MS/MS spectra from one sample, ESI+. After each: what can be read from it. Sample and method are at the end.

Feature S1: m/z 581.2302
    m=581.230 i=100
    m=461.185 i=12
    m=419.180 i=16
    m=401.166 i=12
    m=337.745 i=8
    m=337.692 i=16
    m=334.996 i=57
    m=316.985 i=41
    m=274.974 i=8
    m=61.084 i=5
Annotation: Losses from the precursor: C6H12O6 to 401.166. Candidate ion formulas, none certain: C22H37N4O14+, score 0.23. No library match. Eluted at 6.1 min.

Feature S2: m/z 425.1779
    m=425.177 i=100 C19H30NaO9+ precursor
    m=381.188 i=32 C18H30NaO7+ loss of CO2
    m=363.178 i=1 C18H28NaO6+ loss of CH2O3
    m=339.177 i=5 C16H28NaO6+ loss of C3H2O3
    m=337.689 i=1
    m=321.165 i=1
    m=289.053 i=26 C9H14NaO9+
    m=287.037 i=5 C9H12NaO9+
    m=271.042 i=2 C9H12NaO8+
    m=245.062 i=9 C8H14NaO7+
    m=243.047 i=2 C8H12NaO7+
    m=227.052 i=2 C8H12NaO6+
    m=203.053 i=1
    m=185.042 i=1
    m=127.000 i=1
    m=117.091 i=3 C6H13O2+
    m=81.070 i=1
    m=59.050 i=7 C3H7O+
Annotation: Tentatively C=CC(C)(CCC=C(C)C)OC1OC(COC(=O)CC(=O)O)C(O)C(O)C1O or a related isomer (C19H30O9, [M+Na]+). Confidence 0.51. Eluted at 6.2 min.
Candidates for C19H30O9 [M+Na]+, with the chance of each: C=CC(C)(CCC=C(C)C)OC1OC(COC(=O)CC(=O)O)C(O)C(O)C1O, p=0.40; CC(C)=CCCC(C)=CCOC1OC(COC(=O)CC(=O)O)C(O)C(O)C1O, p=0.19; not listed, p=0.41

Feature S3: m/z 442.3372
    m=429.040 i=4
    m=425.310 i=20 C21H45O8+ loss of NH3
    m=398.156 i=19
    m=356.146 i=37
    m=355.144 i=8
    m=337.713 i=8
    m=337.676 i=8
    m=280.760 i=4
    m=251.183 i=7
    m=243.817 i=5
    m=233.174 i=22 C12H25O4+
    m=219.018 i=6
    m=177.007 i=6
    m=175.133 i=47 C9H19O3+
    m=117.091 i=100 C6H13O2+
    m=99.081 i=5 C6H11O+
    m=81.071 i=5 C6H9+
    m=76.092 i=5
Annotation: Best ion formula, uncertain: C21H48NO8+. Another ion of the same compound would help confirm this. Confidence 0.89. Eluted at 6.2 min.

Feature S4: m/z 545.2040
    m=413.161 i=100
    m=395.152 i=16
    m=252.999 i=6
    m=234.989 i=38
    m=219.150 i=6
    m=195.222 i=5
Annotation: Losses from the precursor: C5H8O4 to 413.161. Candidate ion formulas, none certain: C23H40NaO9P2+, score 0.13. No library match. Eluted at 6.3 min.

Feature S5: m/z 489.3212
    m=415.284 i=11 C26H39O4+ loss of C3H6O2
    m=397.272 i=5
    m=337.746 i=6
    m=337.709 i=8
    m=304.135 i=5
    m=167.070 i=19 C9H11O3+
    m=165.054 i=100 C9H9O3+
    m=153.055 i=6 C8H9O3+
    m=151.187 i=4
    m=151.038 i=10 C8H7O3+
    m=149.133 i=7 C11H17+
    m=135.044 i=9 C8H7O2+
    m=113.096 i=5 C7H13O+
    m=95.086 i=8 C7H11+
Annotation: Best ion formula, uncertain: C29H45O6+. Confidence 0.65. Eluted at 7.3 min.
Candidates for C29H44O6 [M+H]+, with the chance of each: CCCCCCC(CC=CCCCCCCCc1cc(OC(C)=O)cc(OC(C)=O)c1)OC(C)=O, p=0.22; not listed, p=0.78

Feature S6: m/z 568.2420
    m=364.054 i=9 C9H18NO12S+
    m=284.097 i=100 C9H18NO9+
    m=266.087 i=61 C9H16NO8+
    m=249.060 i=47 C9H13O8+
    m=248.076 i=14 C9H14NO7+
    m=231.050 i=46 C9H11O7+
    m=205.195 i=44 C15H25+
    m=149.132 i=50 C11H17+
    m=145.049 i=23 C6H9O4+
    m=135.117 i=6 C10H15+
    m=127.039 i=41 C6H7O3+
    m=123.117 i=6 C9H15+
    m=109.101 i=14 C8H13+
    m=109.029 i=6 C6H5O2+
    m=105.018 i=59 C3H5O4+
    m=97.029 i=10 C5H5O2+
    m=95.086 i=12 C7H11+
    m=85.029 i=13 C4H5O2+
Annotation: Best ion formula, uncertain: C24H42NO12S+. Confidence 0.71. Eluted at 7.3 min.

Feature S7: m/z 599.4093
    m=599.409 i=34 C40H55O4+ precursor
    m=507.344 i=4
    m=427.283 i=6 C27H39O4+
    m=391.263 i=7 C27H35O2+
    m=299.200 i=5 C20H27O2+
    m=287.200 i=10 C19H27O2+
    m=247.169 i=19 C16H23O2+
    m=221.153 i=100 C14H21O2+
    m=203.143 i=16 C14H19O+
    m=185.131 i=4 C14H17+
    m=183.116 i=6 C14H15+
    m=181.122 i=6 C11H17O2+
    m=171.116 i=4 C13H15+
    m=165.091 i=30 C10H13O2+
    m=163.112 i=5 C11H15O+
    m=151.075 i=5 C9H11O2+
    m=121.101 i=7 C9H13+
    m=119.085 i=5 C9H11+
Annotation: Best ion formula, uncertain: C40H55O4+. Confidence 0.76. Eluted at 7.4 min.

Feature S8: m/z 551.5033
    m=551.502 i=100 C35H67O4+ precursor
    m=337.746 i=10
    m=282.046 i=5
    m=269.156 i=6
    m=239.237 i=16 C16H31O+
    m=123.117 i=11 C9H15+
    m=109.101 i=18 C8H13+
    m=97.101 i=15 C7H13+
    m=95.086 i=29 C7H11+
    m=85.102 i=20 C6H13+
    m=83.086 i=20 C6H11+
    m=81.070 i=20 C6H9+
    m=71.090 i=6
    m=71.086 i=39 C5H11+
    m=69.070 i=9 C5H9+
    m=67.055 i=9 C5H7+
    m=57.071 i=41 C4H9+
    m=55.055 i=5 C4H7+
Annotation: Best ion formula, uncertain: C35H67O4+. Eluted at 7.5 min.

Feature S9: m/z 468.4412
    m=468.440 i=100 C29H58NO3+ precursor
    m=412.378 i=2
    m=368.352 i=65 C23H46NO2+
    m=328.320 i=12 C20H42NO2+
    m=311.294 i=19 C20H39O2+
    m=123.117 i=3 C9H15+
    m=102.092 i=4 C5H12NO+
    m=85.065 i=3 C5H9O+
    m=62.061 i=8 C2H8NO+
Annotation: Likely CCCCCCCCCCCCCCCCCC(=O)OCCN1C(C)(C)CC(O)CC1(C)C or a close isomer (C29H57NO3, [M+H]+). Class: Fatty Acyls. Confidence 0.71. Eluted at 7.6 min.
Candidates for C29H57NO3 [M+H]+, with the chance of each: CCCCCCCCCCCCCCCCCC(=O)OCCN1C(C)(C)CC(O)CC1(C)C, p=0.71; not listed, p=0.29

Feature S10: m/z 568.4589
    m=568.457 i=52 C33H62NO6+ precursor
    m=368.352 i=100 C23H46NO2+
    m=338.260 i=8
    m=311.294 i=17 C20H39O2+
    m=185.133 i=8 C14H17+
    m=175.149 i=7 C13H19+
    m=173.133 i=5 C13H17+
    m=171.117 i=7 C13H15+
    m=159.117 i=6 C12H15+
    m=157.101 i=6 C12H13+
    m=145.101 i=13 C11H13+
    m=133.101 i=8 C10H13+
    m=123.117 i=30 C9H15+
    m=121.102 i=5 C9H13+
    m=119.086 i=11 C9H11+
    m=102.092 i=6 C5H12NO+
    m=95.086 i=5 C7H11+
    m=81.071 i=6 C6H9+
Annotation: Likely formula C33H61NO6 ([M+H]+, ion C33H62NO6+). A better scan would help confirm this. Confidence 0.86. Eluted at 7.8 min.
Candidates for C33H61NO6 [M+H]+, with the chance of each: CCCCCCCCCCCCCCCCCC(=O)OCCN1C(C)(C)CC(OC(=O)CCC(=O)O)CC1(C)C (in silico), p=0.18; not listed, p=0.82

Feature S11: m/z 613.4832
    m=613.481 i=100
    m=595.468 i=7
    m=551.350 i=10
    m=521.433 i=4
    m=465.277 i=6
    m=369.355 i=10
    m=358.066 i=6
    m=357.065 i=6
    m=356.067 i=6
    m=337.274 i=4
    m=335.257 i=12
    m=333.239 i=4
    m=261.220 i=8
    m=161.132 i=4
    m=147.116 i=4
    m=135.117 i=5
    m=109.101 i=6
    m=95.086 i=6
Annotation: Likely formula C39H64O5 ([M+H]+, ion C39H65O5+). Eluted at 7.8 min.

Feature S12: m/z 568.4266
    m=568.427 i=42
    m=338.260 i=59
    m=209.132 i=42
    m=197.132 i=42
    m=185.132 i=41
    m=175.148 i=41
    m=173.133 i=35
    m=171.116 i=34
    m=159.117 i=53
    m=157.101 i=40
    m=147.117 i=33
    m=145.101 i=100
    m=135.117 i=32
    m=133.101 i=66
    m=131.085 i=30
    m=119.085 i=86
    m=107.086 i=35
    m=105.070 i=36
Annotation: By mass alone: 173.133 C13H17+, 171.116 C13H15+, 159.117 C12H15+, 157.101 C12H13+, 147.117 C11H15+, 145.101 C11H13+, 135.117 C10H15+, 133.101 C10H13+, 131.085 C10H11+, 119.085 C9H11+, 107.086 C8H11+, 105.070 C8H9+. No formula scored well. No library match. Eluted at 7.8 min.

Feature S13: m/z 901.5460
    m=901.539 i=15 C55H73N4O7+ precursor
    m=777.312 i=4
    m=731.638 i=6
    m=714.821 i=5
    m=703.348 i=4 C42H47N4O6+
    m=691.949 i=4
    m=670.750 i=5
    m=623.249 i=100 C35H35N4O7+
    m=622.240 i=33
    m=605.236 i=8
    m=591.219 i=9
    m=563.308 i=8
    m=563.227 i=79 C33H31N4O5+
    m=545.217 i=5 C33H29N4O4+
    m=428.879 i=5
    m=139.897 i=4
    m=134.122 i=4
    m=90.933 i=3
Annotation: Best ion formula, uncertain: C55H73N4O7+. Confidence 0.64. Eluted at 7.8 min.
Candidates for C55H72N4O7 [M+H]+, with the chance of each: C=CC1=C(C)C2=NC1=CC1=NC(=C(CC)C1=CO)C=c1[nH]c3c(c1C)C(=O)C(O)(C(=O)OC)C=3C1=NC(=C2)C(C)C1CCC(=O)OCC=C(C)CCCC(C)CCCC(C)CCCC(C)C, p=0.50; not listed, p=0.50

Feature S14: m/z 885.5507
    m=885.550 i=38 C55H73N4O6+ precursor
    m=857.556 i=5 C54H73N4O5+ loss of CO
    m=607.254 i=99 C35H35N4O6+
    m=606.246 i=28 C35H34N4O6+•
    m=579.259 i=13 C34H35N4O5+
    m=547.233 i=100 C33H31N4O4+
    m=546.224 i=2
Annotation: Tentatively Pheophytin-b, C=Cc1c(C)c2cc3nc(c4c5[nH]c(cc6nc(cc1[nH]2)C(C=O)=C6CC)c(C)c5C(=O)C4C(=O)OC)C(CCC(=O)OCC=C(C)CCCC(C)CCCC(C)CCCC(C)C)C3C or a related isomer (C55H72N4O6, [M+H]+). Class: Tetrapyrroles and derivatives. Confidence 0.67. Eluted at 7.9 min.
Candidates for C55H72N4O6 [M+H]+, with the chance of each: Pheophytin-b, C=Cc1c(C)c2cc3nc(c4c5[nH]c(cc6nc(cc1[nH]2)C(C=O)=C6CC)c(C)c5C(=O)C4C(=O)OC)C(CCC(=O)OCC=C(C)CCCC(C)CCCC(C)CCCC(C)C)C3C, p=0.67; not listed, p=0.33

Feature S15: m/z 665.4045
    m=453.334 i=11
    m=435.325 i=45 C30H43O2+
    m=409.308 i=17
    m=407.330 i=19 C29H43O+
    m=389.320 i=9 C29H41+
    m=259.170 i=11 C17H23O2+
    m=203.179 i=14 C15H23+
    m=201.164 i=27 C15H21+
    m=199.148 i=9 C15H19+
    m=195.065 i=38 C10H11O4+
    m=189.164 i=22 C14H21+
    m=187.148 i=16 C14H19+
    m=177.164 i=15 C13H21+
    m=177.054 i=100 C10H9O3+
    m=175.148 i=10 C13H19+
    m=163.148 i=9 C12H19+
    m=119.086 i=9 C9H11+
    m=95.086 i=11 C7H11+
Annotation: Tentatively 3-O-trans-Feruloyleuscaphic acid, COc1cc(C=CC(=O)OC2C(O)CC3(C)C(CCC4(C)C3CC=C3C5C(C(=O)O)(CCC(C)C5(C)O)CCC34C)C2(C)C)ccc1O or a related isomer (C40H56O8, [M+H]+). Confidence 0.52. Eluted at 8.0 min.
Candidates for C40H56O8 [M+H]+, with the chance of each: 3-O-trans-Feruloyleuscaphic acid, COc1cc(C=CC(=O)OC2C(O)CC3(C)C(CCC4(C)C3CC=C3C5C(C(=O)O)(CCC(C)C5(C)O)CCC34C)C2(C)C)ccc1O, p=0.14; COc1cc(C=CC(=O)OCC2(C)C(O)CCC3(C)C2CCC2(C)C3CC=C3C4C(C(=O)O)(CCC(C)C4(C)O)CCC32C)ccc1O, p=0.13; not listed, p=0.73

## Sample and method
Source: Osmanthus fragrans
Mass spectrometer: Orbitrap Fusion
Study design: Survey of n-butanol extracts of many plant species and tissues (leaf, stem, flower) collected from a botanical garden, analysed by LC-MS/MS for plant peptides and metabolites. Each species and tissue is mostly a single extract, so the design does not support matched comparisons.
Material: flower
Setting: botanical garden, adult live plants
Data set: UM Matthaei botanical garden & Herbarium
Tags: Plant peptides
MassIVE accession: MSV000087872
